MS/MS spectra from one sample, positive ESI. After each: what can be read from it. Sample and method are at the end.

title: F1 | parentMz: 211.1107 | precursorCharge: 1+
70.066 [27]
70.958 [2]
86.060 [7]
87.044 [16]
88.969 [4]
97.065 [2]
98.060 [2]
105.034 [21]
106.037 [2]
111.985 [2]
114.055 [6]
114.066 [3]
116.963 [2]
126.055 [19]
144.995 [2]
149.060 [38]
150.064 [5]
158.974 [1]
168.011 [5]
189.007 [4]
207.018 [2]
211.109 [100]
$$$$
Unknown. Retention 0.5 min.

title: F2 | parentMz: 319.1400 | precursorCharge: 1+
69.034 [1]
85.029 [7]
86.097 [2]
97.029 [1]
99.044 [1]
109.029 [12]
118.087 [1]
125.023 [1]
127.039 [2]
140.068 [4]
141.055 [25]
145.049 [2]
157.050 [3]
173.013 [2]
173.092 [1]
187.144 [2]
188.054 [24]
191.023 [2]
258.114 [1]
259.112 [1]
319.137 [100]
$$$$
Fragments with one fitting formula: 86.097 C5H12N+, 85.029 C4H5O2+. Formula candidates: C15H19N4O4+ (score 0.23, explains 83%). Retention 0.5 min.

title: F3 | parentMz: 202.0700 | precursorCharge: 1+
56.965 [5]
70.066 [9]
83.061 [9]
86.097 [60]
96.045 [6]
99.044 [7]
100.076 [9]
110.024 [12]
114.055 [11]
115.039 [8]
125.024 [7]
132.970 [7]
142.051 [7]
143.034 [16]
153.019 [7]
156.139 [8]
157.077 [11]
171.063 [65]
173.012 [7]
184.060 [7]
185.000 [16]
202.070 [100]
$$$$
Best ion formula, uncertain: C8H12NO5+. This scan alone may not settle the call. Retention 0.5 min.
Peak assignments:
- 70.066 C4H8N+
- 86.097 C5H12N+
- 96.045 C5H6NO+
- 99.044 C5H7O2+
- 100.076 C5H10NO+
- 110.024 C5H4NO2+ (loss of C3H8O3)
- 114.055 C5H8NO2+ (loss of C3H4O3)
- 115.039 C5H7O3+ (loss of C3H5NO2)
- 125.024 C6H5O3+ (loss of C2H7NO2)
- 142.051 C6H8NO3+ (loss of C2H4O2)
- 143.034 C6H7O4+ (loss of C2H5NO)
- 153.019 C7H5O4+ (loss of CH7NO)
- 184.060 C8H10NO4+ (loss of H2O)
- 202.070 C8H12NO5+ (precursor)

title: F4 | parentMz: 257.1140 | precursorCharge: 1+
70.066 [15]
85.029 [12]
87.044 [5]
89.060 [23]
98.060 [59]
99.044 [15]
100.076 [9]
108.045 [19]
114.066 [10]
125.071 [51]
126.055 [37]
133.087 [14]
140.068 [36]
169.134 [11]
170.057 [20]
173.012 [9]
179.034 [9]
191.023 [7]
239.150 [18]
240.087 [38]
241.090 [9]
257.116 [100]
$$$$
Losses from the precursor: NH3 to 240.087, C5H8O4 to 125.071. Formula candidates: C11H17N2O5+ (score 0.86, explains 75%). The first would be C11H16N2O5 as [M+H]+. Under C11H17N2O5+: fragments: 240.087 C11H14NO5+, 179.034 C9H7O4+, 169.134 C9H17N2O+, 133.087 C6H13O3+, 126.055 C6H8NO2+, 125.071 C6H9N2O+, 108.045 C6H6NO+, 100.076 C5H10NO+, 99.044 C5H7O2+, 98.060 C5H8NO+, 89.060 C4H9O2+, 87.044 C4H7O2+, 85.029 C4H5O2+, 70.066 C4H8N+. Retention 0.5 min.

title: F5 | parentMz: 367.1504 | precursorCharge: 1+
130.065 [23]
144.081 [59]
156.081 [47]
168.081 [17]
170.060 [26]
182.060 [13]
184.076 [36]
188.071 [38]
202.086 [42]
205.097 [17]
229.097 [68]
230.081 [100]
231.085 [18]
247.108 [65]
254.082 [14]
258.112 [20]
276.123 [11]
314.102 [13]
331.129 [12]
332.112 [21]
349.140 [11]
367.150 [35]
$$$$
Losses from the precursor: H2O to 349.140, 2 H2O to 331.129, C6H10O5 to 205.097. Formula candidates: C17H23N2O7+ (score 0.88, explains 96%). The first would be C17H22N2O7 as [M+H]+. Under C17H23N2O7+: main product ions: 349.140 C17H21N2O6+, 332.112 C17H18NO6+, 331.129 C17H19N2O5+, 314.102 C17H16NO5+, 276.123 C15H18NO4+, 258.112 C15H16NO3+, 254.082 C15H12NO3+, 247.108 C13H15N2O3+, 230.081 C13H12NO3+, 229.097 C13H13N2O2+, 205.097 C11H13N2O2+, 202.086 C12H12NO2+, 188.071 C11H10NO2+, 184.076 C12H10NO+, 182.060 C12H8NO+, 170.060 C11H8NO+, 168.081 C12H10N+, 156.081 C11H10N+, 144.081 C10H10N+, 130.065 C9H8N+. Retention 0.5 min.

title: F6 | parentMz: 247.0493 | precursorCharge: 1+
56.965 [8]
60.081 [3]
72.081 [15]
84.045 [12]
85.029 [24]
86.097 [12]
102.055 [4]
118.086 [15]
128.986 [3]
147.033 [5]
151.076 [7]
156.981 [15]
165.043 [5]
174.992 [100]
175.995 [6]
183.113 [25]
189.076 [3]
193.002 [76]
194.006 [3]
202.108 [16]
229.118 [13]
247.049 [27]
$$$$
Reads as metal adduct ion. Retention 0.4 min.

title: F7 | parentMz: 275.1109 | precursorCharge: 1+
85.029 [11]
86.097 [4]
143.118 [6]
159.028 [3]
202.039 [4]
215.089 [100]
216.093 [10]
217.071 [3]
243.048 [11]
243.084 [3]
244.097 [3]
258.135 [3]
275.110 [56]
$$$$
Ion C10H20NaO7+, likely [M+Na]+ of C10H20O7; structure open. Retention 0.5 min.
Peak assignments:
- 85.029 C4H5O2+
- 215.089 C8H16NaO5+ (loss of C2H4O2)
- 275.110 C10H20NaO7+ (precursor)

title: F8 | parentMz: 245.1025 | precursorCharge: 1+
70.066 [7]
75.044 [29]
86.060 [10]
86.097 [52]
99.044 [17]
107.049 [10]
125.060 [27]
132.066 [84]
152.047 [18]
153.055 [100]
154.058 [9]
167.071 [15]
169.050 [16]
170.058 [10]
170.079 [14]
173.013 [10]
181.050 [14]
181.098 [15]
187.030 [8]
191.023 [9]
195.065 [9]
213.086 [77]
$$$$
Losses from the precursor: C6H10O4 to 99.044. Fragments with one fitting formula: 86.097 C5H12N+, 86.060 C4H8NO+, 75.044 C3H7O2+, 70.066 C4H8N+. Often a marker: 86.097 (leucine or isoleucine immonium); isomers are possible. Retention 0.5 min.

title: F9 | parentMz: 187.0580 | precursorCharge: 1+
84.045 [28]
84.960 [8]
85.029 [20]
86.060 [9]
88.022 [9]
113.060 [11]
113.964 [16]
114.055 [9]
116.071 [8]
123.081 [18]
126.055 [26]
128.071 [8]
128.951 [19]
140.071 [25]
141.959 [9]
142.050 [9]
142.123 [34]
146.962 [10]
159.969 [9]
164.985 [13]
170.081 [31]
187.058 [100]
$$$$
Fragments with one fitting formula: 142.050 C6H8NO3+, 114.055 C5H8NO2+, 84.045 C4H6NO+. Often a marker: 84.045 (glutamate or glutamine fragment); isomers are possible. Retention 0.4 min.

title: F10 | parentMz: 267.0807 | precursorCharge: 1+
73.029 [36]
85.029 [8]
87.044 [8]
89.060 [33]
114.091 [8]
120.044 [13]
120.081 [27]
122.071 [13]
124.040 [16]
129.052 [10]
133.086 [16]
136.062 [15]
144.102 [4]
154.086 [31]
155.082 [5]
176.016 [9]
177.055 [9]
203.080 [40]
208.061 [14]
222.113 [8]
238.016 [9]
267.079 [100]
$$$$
Fragments with one fitting formula: 120.081 C8H10N+, 89.060 C4H9O2+, 87.044 C4H7O2+, 85.029 C4H5O2+, 73.029 C3H5O2+. Often a marker: 120.081 (phenylalanine immonium), 89.060 (polyethylene glycol unit); isomers are possible. Retention 0.5 min.

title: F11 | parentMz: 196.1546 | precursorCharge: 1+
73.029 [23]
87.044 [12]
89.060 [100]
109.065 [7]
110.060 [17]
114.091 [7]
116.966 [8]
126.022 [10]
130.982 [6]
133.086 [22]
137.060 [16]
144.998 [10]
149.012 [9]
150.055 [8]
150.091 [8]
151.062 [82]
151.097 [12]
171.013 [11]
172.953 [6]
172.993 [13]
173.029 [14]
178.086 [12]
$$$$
Best ion formula, uncertain: C8H22NO4+. Retention 0.4 min.

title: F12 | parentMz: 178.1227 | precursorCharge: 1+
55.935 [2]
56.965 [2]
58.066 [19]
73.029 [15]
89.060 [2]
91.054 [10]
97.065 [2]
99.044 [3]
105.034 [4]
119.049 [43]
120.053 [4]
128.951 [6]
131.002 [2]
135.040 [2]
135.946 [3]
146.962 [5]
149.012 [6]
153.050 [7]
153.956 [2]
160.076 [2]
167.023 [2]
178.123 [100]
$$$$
Ion C11H16NO+, likely [M]+ of C11H16NO; structure open. Retention 0.5 min.
Peak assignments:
- 58.066 C3H8N+
- 91.054 C7H7+ (loss of C4H9NO)
- 97.065 C6H9O+ (loss of C5H7N)
- 105.034 C7H5O+ (loss of C4H11N)
- 119.049 C8H7O+ (loss of C3H9N)
- 178.123 C11H16NO+ (precursor)
Chance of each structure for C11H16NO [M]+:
- trimethyl(phenacyl)azanium, C[N+](C)(C)CC(=O)c1ccccc1 0.51
- not listed 0.49

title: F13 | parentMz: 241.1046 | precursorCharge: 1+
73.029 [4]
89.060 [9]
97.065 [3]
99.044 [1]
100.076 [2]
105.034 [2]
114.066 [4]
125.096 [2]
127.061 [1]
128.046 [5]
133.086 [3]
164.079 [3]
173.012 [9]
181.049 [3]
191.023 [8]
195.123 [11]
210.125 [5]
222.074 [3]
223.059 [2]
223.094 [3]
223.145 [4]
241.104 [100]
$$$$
Best ion formula, uncertain: C10H18NaO5+. This ion alone may not settle the call. Retention 0.5 min.

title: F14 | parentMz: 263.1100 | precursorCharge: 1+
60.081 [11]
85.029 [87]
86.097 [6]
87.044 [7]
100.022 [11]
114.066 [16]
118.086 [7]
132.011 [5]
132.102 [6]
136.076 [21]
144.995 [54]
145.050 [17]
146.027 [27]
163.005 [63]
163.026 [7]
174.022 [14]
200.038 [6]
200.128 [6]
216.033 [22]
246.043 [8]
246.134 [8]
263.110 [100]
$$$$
Fragments with one fitting formula: 118.086 C5H12NO2+, 114.066 C4H8N3O+, 87.044 C4H7O2+, 86.097 C5H12N+, 85.029 C4H5O2+, 60.081 C3H10N+. Often a marker: 85.029 (the acylcarnitine marker); isomers are possible. Retention 0.4 min.

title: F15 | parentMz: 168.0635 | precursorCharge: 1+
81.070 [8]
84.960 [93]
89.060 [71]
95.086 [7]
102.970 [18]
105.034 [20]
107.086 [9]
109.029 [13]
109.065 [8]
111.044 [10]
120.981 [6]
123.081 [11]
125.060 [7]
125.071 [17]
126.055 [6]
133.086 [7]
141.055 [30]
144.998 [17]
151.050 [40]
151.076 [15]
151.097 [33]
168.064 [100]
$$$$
Fragments with one fitting formula: 89.060 C4H9O2+. Often a marker: 89.060 (polyethylene glycol unit); isomers are possible. Retention 0.5 min.

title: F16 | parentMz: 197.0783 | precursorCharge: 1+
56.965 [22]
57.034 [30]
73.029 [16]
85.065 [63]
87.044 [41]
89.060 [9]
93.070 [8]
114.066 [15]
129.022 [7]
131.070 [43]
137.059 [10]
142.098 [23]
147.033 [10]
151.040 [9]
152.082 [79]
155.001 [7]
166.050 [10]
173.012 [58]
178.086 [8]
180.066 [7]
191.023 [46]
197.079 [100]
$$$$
Ion C8H14NaO4+, likely [M+Na]+ of C8H14O4; structure open. This scan alone may not settle the call. Retention 0.5 min.
Peak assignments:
- 57.034 C3H5O+
- 73.029 C3H5O2+
- 85.065 C5H9O+
- 87.044 C4H7O2+
- 89.060 C4H9O2+
- 93.070 C7H9+
- 131.070 C6H11O3+ (loss of C2H3NaO)
- 197.079 C8H14NaO4+ (precursor)

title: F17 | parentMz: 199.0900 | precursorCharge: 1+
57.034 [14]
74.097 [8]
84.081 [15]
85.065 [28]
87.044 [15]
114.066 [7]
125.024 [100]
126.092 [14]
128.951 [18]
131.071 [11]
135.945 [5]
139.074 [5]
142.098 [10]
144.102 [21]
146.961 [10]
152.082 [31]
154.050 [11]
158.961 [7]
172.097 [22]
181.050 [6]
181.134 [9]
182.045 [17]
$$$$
Fragments with one fitting formula: 85.065 C5H9O+, 84.081 C5H10N+, 74.097 C4H12N+, 57.034 C3H5O+. Often a marker: 84.081 (lysine or pipecolate immonium); isomers are possible. Retention 0.5 min.

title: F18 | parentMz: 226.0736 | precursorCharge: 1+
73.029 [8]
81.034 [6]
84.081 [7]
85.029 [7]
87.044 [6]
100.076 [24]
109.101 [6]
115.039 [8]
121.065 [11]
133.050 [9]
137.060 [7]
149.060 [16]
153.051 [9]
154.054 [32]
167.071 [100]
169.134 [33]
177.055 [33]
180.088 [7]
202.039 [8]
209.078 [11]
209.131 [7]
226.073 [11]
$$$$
Fragments with one fitting formula: 121.065 C8H9O+, 109.101 C8H13+, 87.044 C4H7O2+, 84.081 C5H10N+, 81.034 C5H5O+, 73.029 C3H5O2+. Retention 0.4 min.

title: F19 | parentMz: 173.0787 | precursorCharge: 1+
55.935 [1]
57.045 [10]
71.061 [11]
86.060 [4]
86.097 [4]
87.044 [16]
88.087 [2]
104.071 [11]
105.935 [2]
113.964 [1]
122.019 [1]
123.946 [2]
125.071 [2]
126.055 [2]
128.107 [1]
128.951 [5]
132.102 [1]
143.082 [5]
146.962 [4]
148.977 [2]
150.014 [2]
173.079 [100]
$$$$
Possibly a dimer of the ion at 87.044. Fragments with one fitting formula: 143.082 C6H11N2O2+, 104.071 C4H10NO2+, 71.061 C3H7N2+, 57.045 C2H5N2+. Retention 0.4 min.

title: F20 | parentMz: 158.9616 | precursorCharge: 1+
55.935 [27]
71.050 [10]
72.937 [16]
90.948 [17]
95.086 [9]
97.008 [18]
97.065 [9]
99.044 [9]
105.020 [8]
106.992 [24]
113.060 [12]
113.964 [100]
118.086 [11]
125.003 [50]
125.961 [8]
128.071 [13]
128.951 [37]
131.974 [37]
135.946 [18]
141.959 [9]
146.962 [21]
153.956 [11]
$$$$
Reads as inorganic or metal-containing ion. Retention 0.5 min.

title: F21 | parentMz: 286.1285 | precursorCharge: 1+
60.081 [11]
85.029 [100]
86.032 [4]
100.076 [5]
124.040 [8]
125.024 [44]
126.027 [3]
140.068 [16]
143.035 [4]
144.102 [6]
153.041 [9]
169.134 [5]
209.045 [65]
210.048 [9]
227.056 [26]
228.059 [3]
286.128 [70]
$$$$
[M+H]+ of C13H19NO6; best candidate, uncertain: 5-hydroxymethyl-2-furoylcarnitine, C[N+](C)(C)CC(CC(=O)[O-])OC(=O)c1ccc(CO)o1. Retention 0.4 min.
Peak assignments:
- 60.081 C3H10N+
- 85.029 C4H5O2+
- 100.076 C5H10NO+
- 124.040 C6H6NO2+
- 125.024 C6H5O3+
- 143.035 C6H7O4+
- 144.102 C7H14NO2+
- 209.045 C10H9O5+ (loss of C3H11NO)
- 227.056 C10H11O6+ (loss of C3H9N)
- 286.128 C13H20NO6+ (precursor)
Chance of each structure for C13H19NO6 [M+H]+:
- 5-hydroxymethyl-2-furoylcarnitine, C[N+](C)(C)CC(CC(=O)[O-])OC(=O)c1ccc(CO)o1 0.50
- C=C(C(=C)C(=O)OC(CC(=O)[O-])C[N+](C)(C)C)C(=O)O 0.06
- not listed 0.44

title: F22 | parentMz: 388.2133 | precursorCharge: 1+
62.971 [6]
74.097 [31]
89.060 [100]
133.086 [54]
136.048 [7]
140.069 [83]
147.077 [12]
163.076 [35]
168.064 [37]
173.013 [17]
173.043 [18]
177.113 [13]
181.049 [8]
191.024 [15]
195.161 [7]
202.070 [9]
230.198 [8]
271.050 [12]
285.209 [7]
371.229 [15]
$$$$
Best ion formula, uncertain: C22H30NO5+. This scan alone may not settle the call. Retention 0.5 min.
Peak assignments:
- 74.097 C4H12N+
- 163.076 C10H11O2+
- 202.070 C8H12NO5+

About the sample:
Sample origin: Homo sapiens
Mass spectrometer: Q Exactive
Study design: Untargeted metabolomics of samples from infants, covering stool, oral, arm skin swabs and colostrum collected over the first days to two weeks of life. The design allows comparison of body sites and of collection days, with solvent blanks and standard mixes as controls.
This injection: method: C18 reverse phase, positive ESI, Q Exactive; extract: ethanol-water (9:1); material: feces; time: day 4
Accession: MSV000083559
